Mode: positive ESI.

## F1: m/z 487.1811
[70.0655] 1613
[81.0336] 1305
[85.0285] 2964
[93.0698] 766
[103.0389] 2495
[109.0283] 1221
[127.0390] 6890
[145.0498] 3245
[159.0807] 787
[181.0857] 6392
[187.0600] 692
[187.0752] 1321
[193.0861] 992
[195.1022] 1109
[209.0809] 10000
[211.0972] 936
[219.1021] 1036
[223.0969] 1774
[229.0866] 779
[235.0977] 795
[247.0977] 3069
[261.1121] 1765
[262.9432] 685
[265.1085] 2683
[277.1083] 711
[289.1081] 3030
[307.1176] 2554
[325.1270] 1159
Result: Neutral losses: C6H10O5 to 325.1270, C6H12O6 to 307.1176. Small ions: 145.0498 C6H9O4+, 127.0390 C6H7O3+, 109.0283 C6H5O2+, 103.0389 C4H7O3+, 93.0698 C7H9+, 85.0285 C4H5O2+, 81.0336 C5H5O+, 70.0655 C4H8N+. No formula scored well. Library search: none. tR 2.3 min.

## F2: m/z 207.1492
[69.0339] 681 (C4H5O+)
[71.0495] 835 (C4H7O+)
[93.0699] 798 (C7H9+)
[95.0491] 492 (C6H7O+)
[95.0856] 490 (C7H11+)
[99.0440] 717
[105.0700] 1016 (C8H9+)
[107.0857] 1723 (C8H11+)
[109.0648] 756 (C7H9O+ (C5H10N2 lost))
[119.0857] 1445 (C9H11+ (C3H8N2O lost))
[121.0649] 679 (C8H9O+ (C4H10N2 lost))
[121.1010] 1045 (C9H13+ (C3H6N2O lost))
[123.0804] 1477 (C8H11O+ (C4H8N2 lost))
[123.1170] 454 (C9H15+ (C3H4N2O lost))
[131.0854] 554 (C10H11+ (C2H8N2O lost))
[133.1013] 729 (C10H13+ (C2H6N2O lost))
[135.0805] 695 (C9H11O+ (C3H8N2 lost))
[137.0961] 520 (C9H13O+ (C3H6N2 lost))
[147.0803] 1240 (C10H11O+ (C2H8N2 lost))
[147.1169] 1577 (C11H15+ (CH4N2O lost))
[149.0963] 10000 (C10H13O+ (C2H6N2 lost))
[161.0962] 1569 (C11H13O+ (CH6N2 lost))
[161.1327] 1005
[165.0909] 582
[165.1275] 2035 (C11H17O+ (CH2N2 lost))
[171.1169] 720
[189.0912] 694
[189.1271] 1952
Result: Tentative composition C12H19N2O+. tR 2.3 min.

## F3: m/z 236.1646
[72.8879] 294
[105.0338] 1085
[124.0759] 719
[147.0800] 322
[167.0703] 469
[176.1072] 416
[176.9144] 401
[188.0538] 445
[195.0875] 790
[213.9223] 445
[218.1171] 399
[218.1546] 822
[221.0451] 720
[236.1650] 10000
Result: C14H22NO2+; most likely C14H21NO2 as [M+H]+. No structure assigned. tR 1.7 min.

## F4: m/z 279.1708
[86.0966] 7480 (C5H12N+)
[120.0809] 10000 (C8H10N+)
[166.0862] 762 (C9H12NO2+)
[261.1115] 334
[279.1688] 916 (C15H23N2O3+ (precursor))
Result: Tentatively H-Phe-Leu-OH, CC(C)CC(NC(=O)C(N)Cc1ccccc1)C(=O)O or a related isomer (C15H22N2O3, [M+H]+). tR 2.5 min.

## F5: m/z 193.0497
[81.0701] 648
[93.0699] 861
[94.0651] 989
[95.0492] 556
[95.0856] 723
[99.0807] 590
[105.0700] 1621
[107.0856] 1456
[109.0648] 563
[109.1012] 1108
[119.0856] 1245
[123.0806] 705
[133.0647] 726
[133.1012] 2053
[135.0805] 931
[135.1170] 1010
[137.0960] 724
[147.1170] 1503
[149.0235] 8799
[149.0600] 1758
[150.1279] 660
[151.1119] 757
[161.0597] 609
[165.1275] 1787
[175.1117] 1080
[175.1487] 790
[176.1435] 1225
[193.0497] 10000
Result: Tentative composition C10H9O4+. This spectrum alone may not be enough to confirm it. tR 2.7 min.

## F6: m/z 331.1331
[76.0218] 2205 (C2H6NS+)
[99.0442] 1117 (C5H7O2+)
[107.0856] 2290 (C8H11+)
[135.0805] 2678 (C9H11O+)
[137.0598] 5430 (C8H9O2+)
[145.0606] 1411 (C5H9N2O3+)
[149.0598] 1379 (C9H9O2+)
[151.0755] 10000 (C9H11O2+)
[153.0911] 1769 (C9H13O2+)
[157.0653] 1038 (C11H9O+)
[162.0221] 2456 (C5H8NO3S+)
[163.0754] 2345 (C10H11O2+)
[170.1178] 1788 (C9H16NO2+)
[179.0484] 2214
[189.0330] 1641 (C6H9N2O3S+)
[189.0910] 3391 (C12H13O2+)
[195.0805] 1462 (C6H15N2O3S+)
[210.0947] 2522 (C11H16NOS+)
[223.0755] 1014 (C7H15N2O4S+)
[227.1068] 3179 (C7H19N2O4S+)
[228.1051] 2009 (C11H18NO2S+)
[253.0864] 1260 (C8H17N2O5S+ (C6H6 lost))
[253.1227] 1790
[255.1016] 2800 (C8H19N2O5S+ (C6H4 lost))
[285.1136] 1428
[287.1278] 3076
[313.1188] 2798
[331.1323] 9072 (C14H23N2O5S+ (precursor))
Result: Tentative composition C14H23N2O5S+. Another ion of the same compound would help confirm this. tR 2.7 min.

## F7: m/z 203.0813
[56.9654] 306
[81.0450] 10000 (C4H5N2+)
[84.9598] 321
[96.0807] 753
[122.0967] 776
[175.1110] 302
[185.0488] 991
Result: Tentative composition C11H11N2O2+. tR 1.8 min.
Candidates for C11H10N2O2 [M+H]+, with the chance of each: 1H-imidazol-5-ylmethyl benzoate, O=C(OCc1cnc[nH]1)c1ccccc1: 0.16; other: 0.84

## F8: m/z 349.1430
[71.0859] 1624 (C5H11+)
[76.0218] 6250 (C2H6NS+)
[79.0545] 737 (C6H7+)
[93.0700] 663 (C7H9+)
[99.0442] 1440 (C5H7O2+)
[99.0805] 4099 (C6H11O+)
[107.0856] 2927 (C8H11+)
[114.0009] 701 (C4H4NOS+)
[116.0165] 1631 (C4H6NOS+)
[117.0700] 922 (C9H9+)
[130.0499] 1857 (C5H8NO3+)
[133.0432] 670 (C4H9N2OS+)
[135.0805] 3333 (C9H11O+)
[144.0114] 1744 (C5H6NO2S+)
[145.0608] 793 (C5H9N2O3+)
[153.0911] 3960 (C9H13O2+)
[162.0221] 6431 (C5H8NO3S+)
[171.1016] 1427 (C9H15O3+)
[179.0486] 5996
[189.0329] 2183
[203.0736] 4187 (C9H15O3S+)
[210.0948] 2576 (C11H16NOS+)
[228.1053] 3071 (C11H18NO2S+)
[238.0896] 615 (C12H16NO2S+)
[256.0999] 772 (C12H18NO3S+ (C2H7NO3 lost))
[285.1269] 1554 (C13H21N2O3S+ (CH2O2 + H2O lost))
[313.1217] 4365 (C14H21N2O4S+ (2 H2O lost))
[331.1324] 10000 (C14H23N2O5S+ (H2O lost))
Result: C14H25N2O6S+; most likely C14H24N2O6S as [M+H]+. No structure assigned. tR 2.7 min.
Candidates for C14H24N2O6S [M+H]+, with the chance of each: CCCCCC(=O)C(CC(=O)O)SCC(N)C(=O)NCC(=O)O (in silico): 0.10; other: 0.90

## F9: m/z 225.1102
[71.0495] 527 (C4H7O+)
[85.0651] 296 (C5H9O+)
[93.0699] 385 (C7H9+)
[95.0493] 834 (C6H7O+)
[95.0856] 290 (C7H11+)
[97.0649] 606 (C6H9O+)
[97.1011] 427 (C7H13+)
[99.0441] 727 (C5H7O2+)
[107.0856] 439 (C8H11+)
[109.0647] 497 (C7H9O+)
[111.0804] 884 (C7H11O+)
[119.0855] 515 (C9H11+)
[121.0650] 420 (C8H9O+)
[121.1011] 635 (C9H13+)
[123.0804] 660 (C8H11O+)
[125.0962] 701 (C8H13O+)
[137.0961] 450 (C9H13O+ (CH5NaO3 lost))
[139.0754] 2666 (C8H11O2+ (C2H7NaO2 lost))
[149.0962] 522 (C10H13O+ (H5NaO3 lost))
[161.1325] 357
[165.1272] 506
[167.1071] 372 (C10H15O2+ (H3NaO2 lost))
[179.1425] 460
[181.1215] 322
[189.1275] 453
[207.1376] 922
[207.1517] 476
[225.1100] 10000 (C10H18NaO4+ (precursor))
Result: Tentative composition C10H18NaO4+. This spectrum alone may not be enough to confirm it. tR 2.4 min.

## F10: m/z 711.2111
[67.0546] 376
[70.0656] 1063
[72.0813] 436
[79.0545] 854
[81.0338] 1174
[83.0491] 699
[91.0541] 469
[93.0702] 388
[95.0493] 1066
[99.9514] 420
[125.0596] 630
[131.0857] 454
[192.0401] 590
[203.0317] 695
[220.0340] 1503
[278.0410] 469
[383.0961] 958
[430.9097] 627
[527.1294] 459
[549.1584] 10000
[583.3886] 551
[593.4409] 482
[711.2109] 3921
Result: Neutral losses: C6H10O5 to 549.1584. Small ions: 125.0596 C7H9O2+, 95.0493 C6H7O+, 83.0491 C5H7O+, 81.0338 C5H5O+, 79.0545 C6H7+, 70.0656 C4H8N+. No formula scored well. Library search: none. tR 2.7 min.

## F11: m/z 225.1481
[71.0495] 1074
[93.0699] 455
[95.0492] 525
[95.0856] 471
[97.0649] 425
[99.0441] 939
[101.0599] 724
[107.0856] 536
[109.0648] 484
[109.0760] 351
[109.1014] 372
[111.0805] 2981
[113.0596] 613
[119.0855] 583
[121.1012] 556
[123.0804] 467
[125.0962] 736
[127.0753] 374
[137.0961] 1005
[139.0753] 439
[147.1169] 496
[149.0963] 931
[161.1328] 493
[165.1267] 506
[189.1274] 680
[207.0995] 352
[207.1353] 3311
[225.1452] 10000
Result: Neutral losses: 2 H2O to 189.1274, C2H4O2 to 165.1267, CH2O2 + H2O to 161.1328. Small ions: 161.1328 C12H17+, 149.0963 C10H13O+, 147.1169 C11H15+, 137.0961 C9H13O+, 127.0753 C7H11O2+, 125.0962 C8H13O+, 123.0804 C8H11O+, 121.1012 C9H13+, 119.0855 C9H11+, 113.0596 C6H9O2+, 111.0805 C7H11O+, 109.1014 C8H13+, 109.0648 C7H9O+, 107.0856 C8H11+, 101.0599 C5H9O2+, 99.0441 C5H7O2+, 97.0649 C6H9O+, 95.0856 C7H11+, 95.0492 C6H7O+, 93.0699 C7H9+, 71.0495 C4H7O+. No formula scored well. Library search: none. tR 2.7 min.

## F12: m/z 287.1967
[54.0322] 309
[70.0601] 287
[137.0708] 352 (C7H9N2O+)
[159.0593] 321
[172.9525] 596
[211.0620] 400
[221.1648] 825 (C13H21N2O+ (CH6O3 lost))
[233.1646] 415 (C14H21N2O+ (3 H2O lost))
[251.1752] 1416 (C14H23N2O2+ (2 H2O lost))
[259.0852] 457
[269.1863] 1464 (C14H25N2O3+ (H2O lost))
[287.1972] 10000 (C14H27N2O4+ (precursor))
Result: C14H27N2O4+; most likely C14H26N2O4 as [M+H]+. No structure assigned. tR 1.9 min.

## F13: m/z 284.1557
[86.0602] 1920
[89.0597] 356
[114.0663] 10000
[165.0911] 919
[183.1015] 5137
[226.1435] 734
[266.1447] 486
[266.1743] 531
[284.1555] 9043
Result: Small ions: 114.0663 C4H8N3O+. No formula scored well. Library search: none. tR 2.1 min.

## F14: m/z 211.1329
[71.0495] 996 (C4H7O+)
[93.0700] 693 (C7H9+)
[95.0492] 2053 (C6H7O+)
[95.0856] 407 (C7H11+)
[99.0441] 10000 (C5H7O2+)
[109.0649] 2068 (C7H9O+)
[111.0806] 402 (C7H11O+)
[133.1013] 705 (C10H13+ (C2H6O3 lost))
[135.0806] 1440 (C9H11O+ (C3H8O2 lost))
[151.1120] 1043 (C10H15O+ (C2H4O2 lost))
[153.0911] 922 (C9H13O2+ (C3H6O lost))
[165.1390] 699
[169.1224] 2827 (C10H17O2+ (C2H2O lost))
[175.1111] 415 (C12H15O+ (2 H2O lost))
[193.0865] 348
[193.1339] 8569
Result: C12H19O3+; most likely C12H18O3 as [M+H]+. No structure assigned. tR 2.0 min.

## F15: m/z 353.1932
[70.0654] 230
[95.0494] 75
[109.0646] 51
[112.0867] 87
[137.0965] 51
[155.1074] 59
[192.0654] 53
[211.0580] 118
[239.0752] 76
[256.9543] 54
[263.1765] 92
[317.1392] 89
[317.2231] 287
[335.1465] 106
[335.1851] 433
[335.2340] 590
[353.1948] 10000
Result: Small ions: 155.1074 C9H15O2+, 137.0965 C9H13O+, 112.0867 C5H10N3+, 109.0646 C7H9O+, 95.0494 C6H7O+, 70.0654 C4H8N+. No formula scored well. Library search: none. tR 2.6 min.

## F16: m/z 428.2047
[60.0813] 372
[86.0966] 1584 (C5H12N+)
[104.1071] 7466 (C5H14NO+)
[124.9999] 530 (C2H6O4P+)
[125.0962] 321
[184.0734] 10000 (C5H15NO4P+)
[410.1938] 463 (C17H33NO8P+ (H2O lost))
[428.2054] 1807 (C17H35NO9P+ (precursor))
Result: Likely the lipid LPC 9:1;O2 (C17H34NO9P, [M+H]+). tR 2.5 min.

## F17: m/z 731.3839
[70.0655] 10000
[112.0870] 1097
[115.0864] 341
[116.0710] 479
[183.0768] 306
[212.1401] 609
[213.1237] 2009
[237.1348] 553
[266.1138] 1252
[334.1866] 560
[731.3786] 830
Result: Small ions: 112.0870 C5H10N3+, 70.0655 C4H8N+. No formula scored well. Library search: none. tR 2.3 min.

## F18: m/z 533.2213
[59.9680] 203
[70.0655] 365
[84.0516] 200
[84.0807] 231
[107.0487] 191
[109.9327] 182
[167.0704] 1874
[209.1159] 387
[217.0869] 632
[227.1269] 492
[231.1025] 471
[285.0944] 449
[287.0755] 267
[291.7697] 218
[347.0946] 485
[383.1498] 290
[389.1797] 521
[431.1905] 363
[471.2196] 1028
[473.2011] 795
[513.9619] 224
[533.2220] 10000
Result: Neutral losses: C2H4O2 to 473.2011, C12H20O10 to 209.1159. Small ions: 84.0807 C5H10N+, 70.0655 C4H8N+. No formula scored well. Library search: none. tR 2.5 min.

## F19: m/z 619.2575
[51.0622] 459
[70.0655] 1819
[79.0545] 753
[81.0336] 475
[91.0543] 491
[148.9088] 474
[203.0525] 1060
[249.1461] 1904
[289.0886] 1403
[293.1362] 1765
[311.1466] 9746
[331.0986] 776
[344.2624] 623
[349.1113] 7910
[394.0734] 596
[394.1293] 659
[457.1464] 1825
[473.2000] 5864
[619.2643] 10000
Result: Neutral losses: C6H10O4 to 473.2000. Small ions: 91.0543 C7H7+, 79.0545 C6H7+, 70.0655 C4H8N+. No formula scored well. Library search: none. tR 2.7 min.

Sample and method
Source: Homo sapiens
MS platform: Q Exactive
Study design: Swab samples from skin, nasal cavity, saliva and stool of a single patient with a Staphylococcus aureus device infection were profiled by untargeted metabolomics during bacteriophage therapy added to antibiotics. The design follows the patient over time to see whether metabolite profiles change during therapy.
Method: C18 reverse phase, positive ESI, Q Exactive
Clinical group: Staphylococcus aureus device infection
Extract: methanol-water (4:1)
Material: saliva swab
Time: day 24
Treatment: bacteriophage therapy with antibiotics
Study: Bacteriophage
